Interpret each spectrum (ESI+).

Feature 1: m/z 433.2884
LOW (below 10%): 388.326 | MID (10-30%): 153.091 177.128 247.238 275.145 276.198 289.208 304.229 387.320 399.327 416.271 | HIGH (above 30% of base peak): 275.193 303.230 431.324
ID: Unknown. Eluted at 7.6 min.

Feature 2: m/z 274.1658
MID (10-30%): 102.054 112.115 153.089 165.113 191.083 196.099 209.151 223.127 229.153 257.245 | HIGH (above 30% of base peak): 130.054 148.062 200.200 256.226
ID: Precursor loses C6H10O5 to 112.115. Low-mass fragments fit 102.054 C4H8NO2+. Eluted at 3.8 min.

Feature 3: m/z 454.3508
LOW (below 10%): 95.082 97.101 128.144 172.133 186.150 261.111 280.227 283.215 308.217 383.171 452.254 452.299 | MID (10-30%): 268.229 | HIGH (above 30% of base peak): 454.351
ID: Low-mass fragments fit 128.144 C8H18N+, 97.101 C7H13+. Eluted at 4.5 min.

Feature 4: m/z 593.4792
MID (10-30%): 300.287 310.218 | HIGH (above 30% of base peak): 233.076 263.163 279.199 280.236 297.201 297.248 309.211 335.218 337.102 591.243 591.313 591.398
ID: Best ion formula, uncertain: C36H65O6+. A better scan would help confirm this. Much of the strong signal is not assigned to this ion. Eluted at 4.9 min.

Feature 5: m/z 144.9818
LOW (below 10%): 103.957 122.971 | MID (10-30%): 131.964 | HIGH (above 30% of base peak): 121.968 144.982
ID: Reads as inorganic or metal-containing ion. (p = 0.80). Eluted at 2.6 min.

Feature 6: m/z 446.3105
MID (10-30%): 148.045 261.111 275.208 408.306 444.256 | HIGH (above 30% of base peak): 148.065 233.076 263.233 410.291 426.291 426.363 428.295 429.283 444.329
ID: Precursor loses NH3 to 429.283, 2 H2O to 410.291. Eluted at 4.9 min.

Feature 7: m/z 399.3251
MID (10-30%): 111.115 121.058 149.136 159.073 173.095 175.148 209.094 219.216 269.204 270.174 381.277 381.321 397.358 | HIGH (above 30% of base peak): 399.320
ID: No annotation. Eluted at 8.5 min.

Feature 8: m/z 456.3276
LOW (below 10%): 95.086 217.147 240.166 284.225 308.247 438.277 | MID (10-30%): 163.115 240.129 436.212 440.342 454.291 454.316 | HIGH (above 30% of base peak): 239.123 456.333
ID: Low-mass fragments fit 95.086 C7H11+. Eluted at 3.9 min.

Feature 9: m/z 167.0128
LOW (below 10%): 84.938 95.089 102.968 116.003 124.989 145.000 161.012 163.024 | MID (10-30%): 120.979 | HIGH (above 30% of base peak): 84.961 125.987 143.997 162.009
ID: Probably not a sample metabolite as such: calcium adduct ion, CaC5H7N2O2+. (p = 0.86). Eluted at 2.7 min.

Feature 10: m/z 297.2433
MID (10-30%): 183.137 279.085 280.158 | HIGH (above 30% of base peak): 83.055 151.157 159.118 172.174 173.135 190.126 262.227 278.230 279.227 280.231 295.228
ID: Best ion formula, uncertain: C18H33O3+. A better scan would help confirm this. Much of the strong signal is not assigned to this ion. Eluted at 8.0 min.

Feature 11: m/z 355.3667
LOW (below 10%): 103.049 130.158 [C8H20N+] 142.136 175.126 179.088 229.103 296.054 296.232 297.249 353.079 353.144 | MID (10-30%): 297.288 [C18H37N2O+] | HIGH (above 30% of base peak): 296.292 [C19H38NO+] 355.367 [precursor]
ID: Best ion formula, uncertain: C22H47N2O+. (p = 0.57). Eluted at 2.6 min.
Structure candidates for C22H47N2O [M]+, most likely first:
3-(hexadecanoylamino)propyl-trimethylazanium, CCCCCCCCCCCCCCCC(=O)NCCC[N+](C)(C)C 0.32
none of these 0.68

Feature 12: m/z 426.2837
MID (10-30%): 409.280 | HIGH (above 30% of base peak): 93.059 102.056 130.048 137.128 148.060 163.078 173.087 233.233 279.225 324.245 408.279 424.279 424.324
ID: Low-mass fragments fit 102.056 C4H8NO2+. Eluted at 4.6 min.

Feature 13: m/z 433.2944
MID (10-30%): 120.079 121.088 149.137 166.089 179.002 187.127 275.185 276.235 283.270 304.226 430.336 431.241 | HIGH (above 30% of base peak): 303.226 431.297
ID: No annotation. Eluted at 7.7 min.

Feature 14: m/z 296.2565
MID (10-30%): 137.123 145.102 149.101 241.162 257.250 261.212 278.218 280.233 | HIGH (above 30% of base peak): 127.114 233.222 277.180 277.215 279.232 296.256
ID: Best ion formula, uncertain: C18H34NO2+. Eluted at 4.5 min.

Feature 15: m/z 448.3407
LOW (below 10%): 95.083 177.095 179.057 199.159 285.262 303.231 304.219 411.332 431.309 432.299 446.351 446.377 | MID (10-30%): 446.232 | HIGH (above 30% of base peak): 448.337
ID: Best ion formula, uncertain: C25H47NNaO4+. This ion alone may not settle the call. Eluted at 7.6 min.

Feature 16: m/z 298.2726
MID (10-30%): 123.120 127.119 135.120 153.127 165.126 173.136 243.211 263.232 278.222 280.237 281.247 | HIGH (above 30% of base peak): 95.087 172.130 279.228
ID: Precursor loses NH3 to 281.247. Low-mass fragments fit 95.087 C7H11+. Eluted at 6.2 min.

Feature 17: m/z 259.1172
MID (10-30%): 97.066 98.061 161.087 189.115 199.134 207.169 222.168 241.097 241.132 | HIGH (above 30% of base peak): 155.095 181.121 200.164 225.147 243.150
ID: Precursor loses C6H10O5 to 97.066. Low-mass fragments fit 97.066 C6H9O+. Eluted at 3.1 min.

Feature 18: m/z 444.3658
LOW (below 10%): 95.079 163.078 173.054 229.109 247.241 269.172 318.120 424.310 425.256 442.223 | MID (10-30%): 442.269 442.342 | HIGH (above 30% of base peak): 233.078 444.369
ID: Low-mass fragments fit 173.054 C6H9N2O4+. Eluted at 5.4 min.

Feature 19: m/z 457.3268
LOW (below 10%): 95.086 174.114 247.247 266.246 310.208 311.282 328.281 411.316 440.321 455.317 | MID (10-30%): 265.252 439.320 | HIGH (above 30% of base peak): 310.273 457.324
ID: Precursor loses H2O to 439.320. Eluted at 5.4 min.

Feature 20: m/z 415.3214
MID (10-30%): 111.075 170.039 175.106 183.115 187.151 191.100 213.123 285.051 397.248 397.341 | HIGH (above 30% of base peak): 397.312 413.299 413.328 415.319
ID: Best ion formula, uncertain: C27H43O3+. A better scan would help confirm this. Much of the strong signal is not assigned to this ion. Eluted at 7.5 min.

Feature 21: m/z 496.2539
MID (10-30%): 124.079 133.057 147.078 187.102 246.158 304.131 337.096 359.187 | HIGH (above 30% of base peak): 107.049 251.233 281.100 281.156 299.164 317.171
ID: Best ion formula, uncertain: C25H38NO9+. This ion alone may not settle the call. Eluted at 3.2 min.

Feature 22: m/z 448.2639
MID (10-30%): 88.038 [C3H6NO2+] 105.034 [C7H5O+] 119.093 132.102 [C6H14NO2+] 179.144 [C12H19O+] 249.177 262.209 277.215 320.189 [C18H26NO4+] 333.209 [C20H29O4+] 430.340 446.339 | HIGH (above 30% of base peak): 319.230 [C20H31O3+] 448.269 [precursor]
ID: Best ion formula, uncertain: C23H39NNaO6+. This ion alone may not settle the call. (p = 0.58). Eluted at 5.7 min.

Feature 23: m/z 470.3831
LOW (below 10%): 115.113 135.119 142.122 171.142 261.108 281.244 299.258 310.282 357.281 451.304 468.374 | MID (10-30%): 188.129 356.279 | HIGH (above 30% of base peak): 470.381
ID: Formula candidates: C27H52NO5+ 0.50. Eluted at 5.6 min.

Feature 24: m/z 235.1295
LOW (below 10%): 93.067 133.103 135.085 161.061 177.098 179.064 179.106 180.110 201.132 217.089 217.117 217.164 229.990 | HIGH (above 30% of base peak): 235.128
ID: Best ion formula, uncertain: C12H20NaO3+. This ion alone may not settle the call. Eluted at 2.6 min.

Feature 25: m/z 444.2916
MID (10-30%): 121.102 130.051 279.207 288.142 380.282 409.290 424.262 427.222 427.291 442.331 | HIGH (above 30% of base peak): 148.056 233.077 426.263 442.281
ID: Low-mass fragments fit 121.102 C9H13+. Eluted at 4.4 min.

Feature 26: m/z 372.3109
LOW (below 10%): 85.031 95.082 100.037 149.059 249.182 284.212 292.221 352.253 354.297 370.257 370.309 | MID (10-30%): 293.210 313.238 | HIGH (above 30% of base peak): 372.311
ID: Best ion formula, uncertain: C21H42NO4+. Eluted at 5.6 min.

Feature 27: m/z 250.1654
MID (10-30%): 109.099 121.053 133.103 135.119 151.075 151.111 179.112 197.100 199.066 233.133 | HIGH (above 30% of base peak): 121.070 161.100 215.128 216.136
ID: Ion formula C11H24NO5+; adduct and structure open. This ion alone may not settle the call. Eluted at 3.1 min.

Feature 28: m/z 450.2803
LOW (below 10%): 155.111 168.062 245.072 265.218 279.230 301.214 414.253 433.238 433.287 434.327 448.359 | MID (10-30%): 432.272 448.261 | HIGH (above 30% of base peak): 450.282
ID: Precursor loses H2O to 432.272. Eluted at 5.4 min.

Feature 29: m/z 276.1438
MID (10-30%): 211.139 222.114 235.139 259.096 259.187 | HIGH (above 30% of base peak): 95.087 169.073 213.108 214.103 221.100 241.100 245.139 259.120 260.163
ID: Precursor loses NH3 to 259.120, 3 H2O to 222.114. Low-mass fragments fit 95.087 C7H11+. Eluted at 3.1 min.

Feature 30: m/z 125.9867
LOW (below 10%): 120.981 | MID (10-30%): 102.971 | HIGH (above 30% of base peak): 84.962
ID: Probably not a sample metabolite as such: calcium adduct ion, CaC3H4NO2+. (p = 0.65). Eluted at 2.7 min.

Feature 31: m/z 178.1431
LOW (below 10%): 107.085 [C8H11+] 134.108 135.121 143.070 149.098 | MID (10-30%): 97.106 117.110 125.097 [C8H13O+] 149.017 162.124 163.134 | HIGH (above 30% of base peak): 143.106 [C8H15O2+] 161.114
ID: Best ion formula, uncertain: C8H20NO3+. (p = 0.89). Eluted at 2.7 min.

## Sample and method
Sample origin: Homo sapiens
MS platform: maXis
Method: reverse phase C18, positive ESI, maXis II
Extract: 80% methanol
Material: skin swab
Clinical group: deceased
Treatment: decomposition of donor body outdoors
Data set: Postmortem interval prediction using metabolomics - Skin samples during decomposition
